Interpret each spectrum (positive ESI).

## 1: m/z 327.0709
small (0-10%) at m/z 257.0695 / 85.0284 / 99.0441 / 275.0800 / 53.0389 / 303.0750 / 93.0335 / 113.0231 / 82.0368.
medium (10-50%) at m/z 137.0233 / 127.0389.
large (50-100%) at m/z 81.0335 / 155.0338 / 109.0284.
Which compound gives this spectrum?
Best ion formula, uncertain: C14H15O9+. Retention time: 2.3 min.
Fragment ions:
- 155.0338 C7H7O4+
- 137.0233 C7H5O3+
- 127.0389 C6H7O3+
- 109.0284 C6H5O2+
- 99.0441 C5H7O2+
- 85.0284 C4H5O2+
- 81.0335 C5H5O+
- 53.0389 C4H5+

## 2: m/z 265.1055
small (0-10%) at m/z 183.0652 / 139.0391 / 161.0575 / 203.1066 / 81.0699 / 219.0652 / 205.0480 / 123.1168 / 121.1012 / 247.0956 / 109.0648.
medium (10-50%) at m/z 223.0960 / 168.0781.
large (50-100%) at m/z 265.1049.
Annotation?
Best ion formula, uncertain: C12H18NaO5+. This scan alone may not settle the call. Retention time: 2.8 min.
Fragment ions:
- 265.1049 C12H18NaO5+ precursor
- 223.0960 C12H15O4+
- 205.0480 C9H10NaO4+
- 183.0652 C9H11O4+
- 168.0781 C9H12O3+•
- 161.0575 C8H10NaO2+
- 139.0391 C7H7O3+
- 123.1168 C9H15+
- 109.0648 C7H9O+
- 81.0699 C6H9+

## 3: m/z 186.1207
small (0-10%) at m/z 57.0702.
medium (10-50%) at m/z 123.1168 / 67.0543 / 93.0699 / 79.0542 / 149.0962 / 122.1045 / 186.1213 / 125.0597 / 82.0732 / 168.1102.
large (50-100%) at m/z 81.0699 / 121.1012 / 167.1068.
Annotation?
Likely formula C10H16O3 ([M+H]+, ion C10H17O3+). The selected precursor is its M+1 isotope peak. Retention time: 2.4 min.

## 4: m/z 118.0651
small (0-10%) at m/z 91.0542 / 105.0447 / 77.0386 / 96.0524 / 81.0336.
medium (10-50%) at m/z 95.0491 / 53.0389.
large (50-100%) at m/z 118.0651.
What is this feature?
Best ion formula, uncertain: C8H8N+. Retention time: 3.1 min.

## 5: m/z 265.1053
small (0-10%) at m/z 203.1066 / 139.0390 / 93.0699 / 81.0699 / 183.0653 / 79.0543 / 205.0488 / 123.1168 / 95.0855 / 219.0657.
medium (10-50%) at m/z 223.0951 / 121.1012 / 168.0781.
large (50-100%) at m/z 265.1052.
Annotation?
Best ion formula, uncertain: C12H18NaO5+. This scan alone may not settle the call. Retention time: 2.6 min.
Fragment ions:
- 265.1052 C12H18NaO5+ precursor
- 183.0653 C9H11O4+
- 168.0781 C9H12O3+•
- 139.0390 C7H7O3+
- 123.1168 C9H15+
- 95.0855 C7H11+
- 93.0699 C7H9+
- 81.0699 C6H9+
- 79.0543 C6H7+

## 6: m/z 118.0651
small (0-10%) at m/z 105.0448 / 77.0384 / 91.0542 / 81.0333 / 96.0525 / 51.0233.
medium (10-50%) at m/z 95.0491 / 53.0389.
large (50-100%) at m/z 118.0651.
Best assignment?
Best ion formula, uncertain: C8H8N+. Retention time: 3.3 min.

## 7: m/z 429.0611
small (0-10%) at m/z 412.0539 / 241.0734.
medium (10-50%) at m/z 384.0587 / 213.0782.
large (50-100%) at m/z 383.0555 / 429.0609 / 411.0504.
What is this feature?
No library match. No confident formula. Losses from the precursor: H2O to 411.0504, CH2O2 to 383.0555. Retention time: 2.1 min.

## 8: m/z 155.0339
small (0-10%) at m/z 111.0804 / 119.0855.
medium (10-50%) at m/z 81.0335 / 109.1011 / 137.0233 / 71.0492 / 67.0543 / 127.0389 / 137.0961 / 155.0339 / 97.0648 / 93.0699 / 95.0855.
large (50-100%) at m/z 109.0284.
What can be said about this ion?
Likely formula C7H6O4 ([M+H]+, ion C7H7O4+). Retention time: 2.5 min.
Fragment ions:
- 155.0339 C7H7O4+ precursor
- 137.0233 C7H5O3+
- 127.0389 C6H7O3+
- 109.0284 C6H5O2+
- 81.0335 C5H5O+
- 71.0492 C4H7O+
- 67.0543 C5H7+

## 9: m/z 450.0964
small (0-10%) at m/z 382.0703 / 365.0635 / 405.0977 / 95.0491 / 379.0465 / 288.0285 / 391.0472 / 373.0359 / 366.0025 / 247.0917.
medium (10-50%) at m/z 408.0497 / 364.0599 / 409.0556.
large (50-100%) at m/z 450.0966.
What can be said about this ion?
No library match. No confident formula. Losses from the precursor: C3H6 to 408.0497. Fragments with one fitting formula: 95.0491 C6H7O+. Retention time: 2.9 min.

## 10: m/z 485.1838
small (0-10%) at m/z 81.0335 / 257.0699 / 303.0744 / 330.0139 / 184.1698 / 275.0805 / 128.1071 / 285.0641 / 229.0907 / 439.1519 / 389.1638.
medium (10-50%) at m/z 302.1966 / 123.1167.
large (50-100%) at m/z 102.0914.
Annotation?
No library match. No confident formula. Fragments with one fitting formula: 128.1071 C7H14NO+, 123.1167 C9H15+, 102.0914 C5H12NO+, 81.0335 C5H5O+. Retention time: 2.1 min.

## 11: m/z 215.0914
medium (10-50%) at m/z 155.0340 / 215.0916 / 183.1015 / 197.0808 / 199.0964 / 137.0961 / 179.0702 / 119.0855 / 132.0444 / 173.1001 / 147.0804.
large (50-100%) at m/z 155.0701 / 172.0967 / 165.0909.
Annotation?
Likely formula C10H14O5 ([M+H]+, ion C10H15O5+). Retention time: 2.3 min.
Fragment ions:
- 215.0916 C10H15O5+ precursor
- 197.0808 C10H13O4+
- 179.0702 C10H11O3+
- 155.0701 C8H11O3+
- 155.0340 C7H7O4+
- 137.0961 C9H13O+
- 119.0855 C9H11+

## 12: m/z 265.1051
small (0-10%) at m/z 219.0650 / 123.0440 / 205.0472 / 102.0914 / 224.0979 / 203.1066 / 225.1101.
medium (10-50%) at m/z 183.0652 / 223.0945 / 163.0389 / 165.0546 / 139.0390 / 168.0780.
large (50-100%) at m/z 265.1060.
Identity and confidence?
Best ion formula, uncertain: C12H18NaO5+. This ion alone may not settle the call. Retention time: 2.4 min.
Fragment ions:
- 265.1060 C12H18NaO5+ precursor
- 223.0945 C10H16NaO4+
- 205.0472 C9H10NaO4+
- 183.0652 C9H11O4+
- 168.0780 C9H12O3+•
- 165.0546 C9H9O3+
- 163.0389 C9H7O3+
- 139.0390 C7H7O3+
- 123.0440 C7H7O2+

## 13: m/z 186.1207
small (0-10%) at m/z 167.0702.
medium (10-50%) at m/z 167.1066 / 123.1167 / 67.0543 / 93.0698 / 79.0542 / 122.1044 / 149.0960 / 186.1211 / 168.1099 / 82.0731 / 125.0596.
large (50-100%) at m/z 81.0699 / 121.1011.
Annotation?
Likely formula C10H16O3 ([M+H]+, ion C10H17O3+). The selected precursor is its M+1 isotope peak. Retention time: 2.1 min.

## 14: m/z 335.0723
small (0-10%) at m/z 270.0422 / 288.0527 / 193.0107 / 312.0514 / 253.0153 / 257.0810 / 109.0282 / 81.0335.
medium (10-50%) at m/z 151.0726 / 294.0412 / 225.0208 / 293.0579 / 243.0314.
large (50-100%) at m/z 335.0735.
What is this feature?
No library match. No confident formula. Fragments with one fitting formula: 109.0282 C6H5O2+, 81.0335 C5H5O+. Retention time: 2.3 min.

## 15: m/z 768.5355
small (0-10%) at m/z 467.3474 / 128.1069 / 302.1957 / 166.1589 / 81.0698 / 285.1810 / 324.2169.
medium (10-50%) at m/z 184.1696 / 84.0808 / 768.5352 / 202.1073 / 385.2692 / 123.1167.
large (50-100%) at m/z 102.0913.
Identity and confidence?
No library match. No confident formula. Fragments with one fitting formula: 166.1589 C11H20N+, 128.1069 C7H14NO+, 123.1167 C9H15+, 102.0913 C5H12NO+, 84.0808 C5H10N+. Possible markers: 84.0808 (lysine or pipecolate immonium). Retention time: 2.7 min.

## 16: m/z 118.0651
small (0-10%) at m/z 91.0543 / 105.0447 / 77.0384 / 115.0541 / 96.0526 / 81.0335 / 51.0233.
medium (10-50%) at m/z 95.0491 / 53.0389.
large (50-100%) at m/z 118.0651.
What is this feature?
Best ion formula, uncertain: C8H8N+. Retention time: 2.9 min.

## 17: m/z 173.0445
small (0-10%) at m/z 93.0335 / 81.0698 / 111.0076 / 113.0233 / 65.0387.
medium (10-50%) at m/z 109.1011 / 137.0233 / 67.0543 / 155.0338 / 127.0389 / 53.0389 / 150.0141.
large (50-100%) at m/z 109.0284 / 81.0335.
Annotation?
Likely formula C7H8O5 ([M+H]+, ion C7H9O5+). Retention time: 2.1 min.
Fragment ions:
- 155.0338 C7H7O4+
- 137.0233 C7H5O3+
- 127.0389 C6H7O3+
- 113.0233 C5H5O3+
- 111.0076 C5H3O3+
- 109.0284 C6H5O2+
- 93.0335 C6H5O+
- 81.0335 C5H5O+
- 67.0543 C5H7+
- 65.0387 C5H5+
- 53.0389 C4H5+
Structure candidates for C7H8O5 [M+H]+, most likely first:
- 42% 3-dehydroshikimate, O=C(O)C1=CC(=O)C(O)C(O)C1
- 5% O=C(O)C1=CC(O)C(O)C2OC12 (in silico)
- 53% other

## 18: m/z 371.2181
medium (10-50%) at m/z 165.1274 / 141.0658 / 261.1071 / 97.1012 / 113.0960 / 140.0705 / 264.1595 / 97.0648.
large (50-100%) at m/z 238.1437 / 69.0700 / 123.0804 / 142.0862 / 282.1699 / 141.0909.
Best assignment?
Best ion formula, uncertain: C18H31N2O6+. This ion alone may not settle the call. Retention time: 3.0 min.
Fragment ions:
- 282.1699 C15H24NO4+
- 264.1595 C15H22NO3+
- 261.1071 C10H17N2O6+
- 238.1437 C13H20NO3+
- 165.1274 C11H17O+
- 142.0862 C7H12NO2+
- 141.0909 C8H13O2+
- 141.0658 C6H9N2O2+
- 140.0705 C7H10NO2+
- 123.0804 C8H11O+
- 113.0960 C7H13O+
- 97.1012 C7H13+
- 97.0648 C6H9O+
- 69.0700 C5H9+

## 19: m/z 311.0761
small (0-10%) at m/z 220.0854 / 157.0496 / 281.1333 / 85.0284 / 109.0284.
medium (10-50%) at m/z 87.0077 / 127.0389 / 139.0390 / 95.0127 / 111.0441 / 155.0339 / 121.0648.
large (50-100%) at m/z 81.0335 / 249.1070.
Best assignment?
Likely formula C14H14O8 ([M+H]+, ion C14H15O8+). Retention time: 2.5 min.
Fragment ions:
- 157.0496 C7H9O4+
- 155.0339 C7H7O4+
- 139.0390 C7H7O3+
- 127.0389 C6H7O3+
- 121.0648 C8H9O+
- 111.0441 C6H7O2+
- 109.0284 C6H5O2+
- 95.0127 C5H3O2+
- 87.0077 C3H3O3+
- 85.0284 C4H5O2+
- 81.0335 C5H5O+

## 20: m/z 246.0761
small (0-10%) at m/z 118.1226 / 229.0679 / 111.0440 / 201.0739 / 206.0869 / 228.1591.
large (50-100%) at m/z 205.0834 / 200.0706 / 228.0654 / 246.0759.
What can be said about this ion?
Likely formula C13H11NO4 ([M+H]+, ion C13H12NO4+). Retention time: 2.4 min.
Fragment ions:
- 246.0759 C13H12NO4+ precursor
- 228.0654 C13H10NO3+
- 200.0706 C12H10NO2+
- 111.0440 C6H7O2+

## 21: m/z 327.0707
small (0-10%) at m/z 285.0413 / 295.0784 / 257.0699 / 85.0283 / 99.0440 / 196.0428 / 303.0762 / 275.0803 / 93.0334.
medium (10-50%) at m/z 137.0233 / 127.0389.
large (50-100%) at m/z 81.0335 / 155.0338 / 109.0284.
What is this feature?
Best ion formula, uncertain: C14H15O9+. Retention time: 2.1 min.
Fragment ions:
- 155.0338 C7H7O4+
- 137.0233 C7H5O3+
- 127.0389 C6H7O3+
- 109.0284 C6H5O2+
- 99.0440 C5H7O2+
- 93.0334 C6H5O+
- 85.0283 C4H5O2+
- 81.0335 C5H5O+

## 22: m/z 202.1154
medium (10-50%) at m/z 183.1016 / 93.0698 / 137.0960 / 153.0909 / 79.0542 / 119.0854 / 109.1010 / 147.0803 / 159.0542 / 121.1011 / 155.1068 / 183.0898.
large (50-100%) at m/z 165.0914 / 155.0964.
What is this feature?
Likely formula C10H16O4 ([M+H]+, ion C10H17O4+). The selected precursor is its M+1 isotope peak. Retention time: 3.0 min.

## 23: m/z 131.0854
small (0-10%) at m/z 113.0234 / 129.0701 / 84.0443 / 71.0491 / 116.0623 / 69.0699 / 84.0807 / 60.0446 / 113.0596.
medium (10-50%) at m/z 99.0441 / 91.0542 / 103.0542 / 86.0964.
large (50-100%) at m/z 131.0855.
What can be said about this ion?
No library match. No confident formula. Losses from the precursor: C2H4 to 103.0542. Fragments with one fitting formula: 129.0701 C10H9+, 103.0542 C8H7+, 91.0542 C7H7+. Possible markers: 91.0542 (benzyl or tropylium). Retention time: 2.8 min.

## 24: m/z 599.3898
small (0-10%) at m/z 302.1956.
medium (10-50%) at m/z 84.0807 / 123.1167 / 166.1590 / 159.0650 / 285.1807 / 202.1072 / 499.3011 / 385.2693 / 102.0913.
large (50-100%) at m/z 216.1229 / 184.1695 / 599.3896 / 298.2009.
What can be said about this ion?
Best ion formula, uncertain: C31H55N2O9+. Retention time: 2.7 min.
Fragment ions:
- 599.3896 C31H55N2O9+ precursor
- 499.3011 C25H43N2O8+
- 385.2693 C20H37N2O5+
- 302.1956 C15H28NO5+
- 298.2009 C16H28NO4+
- 285.1807 C14H25N2O4+
- 216.1229 C10H18NO4+
- 202.1072 C9H16NO4+
- 184.1695 C11H22NO+
- 166.1590 C11H20N+
- 159.0650 C7H11O4+
- 123.1167 C9H15+
- 102.0913 C5H12NO+
- 84.0807 C5H10N+

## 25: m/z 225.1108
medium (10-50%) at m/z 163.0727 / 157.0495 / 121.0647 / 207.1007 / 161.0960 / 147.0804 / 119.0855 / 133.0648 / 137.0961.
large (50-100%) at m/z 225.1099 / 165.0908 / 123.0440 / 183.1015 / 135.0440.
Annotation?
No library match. No confident formula. Losses from the precursor: H2O to 207.1007, C2H2O to 183.1015, C2H4O2 to 165.0908, C5H8 to 157.0495. Fragments with one fitting formula: 157.0495 C7H9O4+, 137.0961 C9H13O+, 123.0440 C7H7O2+, 121.0647 C8H9O+, 119.0855 C9H11+. Retention time: 2.3 min.

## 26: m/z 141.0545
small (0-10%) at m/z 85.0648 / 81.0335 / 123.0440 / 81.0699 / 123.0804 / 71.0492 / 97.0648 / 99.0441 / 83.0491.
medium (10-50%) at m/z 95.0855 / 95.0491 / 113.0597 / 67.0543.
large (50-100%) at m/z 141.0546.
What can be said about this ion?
Likely formula C7H8O3 ([M+H]+, ion C7H9O3+). Retention time: 2.4 min.
Fragment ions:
- 141.0546 C7H9O3+ precursor
- 123.0440 C7H7O2+
- 113.0597 C6H9O2+
- 99.0441 C5H7O2+
- 97.0648 C6H9O+
- 95.0491 C6H7O+
- 85.0648 C5H9O+
- 83.0491 C5H7O+
- 81.0335 C5H5O+
- 71.0492 C4H7O+
- 67.0543 C5H7+

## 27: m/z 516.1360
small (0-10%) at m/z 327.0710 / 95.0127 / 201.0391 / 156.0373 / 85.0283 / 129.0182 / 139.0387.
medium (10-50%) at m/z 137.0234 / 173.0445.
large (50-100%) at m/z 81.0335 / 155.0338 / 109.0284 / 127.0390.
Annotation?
Likely formula C21H22O14 ([M+NH4]+, ion C21H26NO14+). Retention time: 3.1 min.
Fragment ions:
- 327.0710 C14H15O9+
- 201.0391 C8H9O6+
- 173.0445 C7H9O5+
- 155.0338 C7H7O4+
- 137.0234 C7H5O3+
- 127.0390 C6H7O3+
- 109.0284 C6H5O2+
- 95.0127 C5H3O2+
- 81.0335 C5H5O+

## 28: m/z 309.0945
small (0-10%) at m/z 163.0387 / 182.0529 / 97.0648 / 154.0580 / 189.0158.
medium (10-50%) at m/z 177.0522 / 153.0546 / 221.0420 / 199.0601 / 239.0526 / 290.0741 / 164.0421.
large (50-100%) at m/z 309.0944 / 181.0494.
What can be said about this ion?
Best ion formula, uncertain: C13H18NaO7+. Retention time: 3.2 min.
Fragment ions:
- 309.0944 C13H18NaO7+ precursor
- 239.0526 C9H12NaO6+
- 221.0420 C9H10NaO5+
- 199.0601 C9H11O5+
- 189.0158 C8H6NaO4+
- 181.0494 C9H9O4+
- 177.0522 C8H10NaO3+
- 163.0387 C9H7O3+
- 153.0546 C8H9O3+
- 97.0648 C6H9O+

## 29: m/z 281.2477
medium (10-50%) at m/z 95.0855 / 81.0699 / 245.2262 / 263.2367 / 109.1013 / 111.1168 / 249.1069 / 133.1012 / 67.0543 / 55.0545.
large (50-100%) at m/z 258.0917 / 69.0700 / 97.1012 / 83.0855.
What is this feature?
Ion formula C18H33O2+; adduct and structure open. Class: Fatty Acyls. Retention time: 2.5 min.
Fragment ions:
- 263.2367 C18H31O+
- 245.2262 C18H29+
- 133.1012 C10H13+
- 111.1168 C8H15+
- 109.1013 C8H13+
- 97.1012 C7H13+
- 95.0855 C7H11+
- 83.0855 C6H11+
- 81.0699 C6H9+
- 69.0700 C5H9+
- 67.0543 C5H7+
- 55.0545 C4H7+

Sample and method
Sample origin: Alternaria
Instrument: Q Exactive
Study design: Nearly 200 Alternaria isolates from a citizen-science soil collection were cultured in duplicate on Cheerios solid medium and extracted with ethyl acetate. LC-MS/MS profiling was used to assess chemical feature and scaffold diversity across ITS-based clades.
Extract: ethyl acetate
Time: 3 weeks
Method: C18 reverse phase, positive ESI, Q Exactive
Material: fungal culture extract
Dataset: Chemical and Genetic Fungal Diversity
Accession: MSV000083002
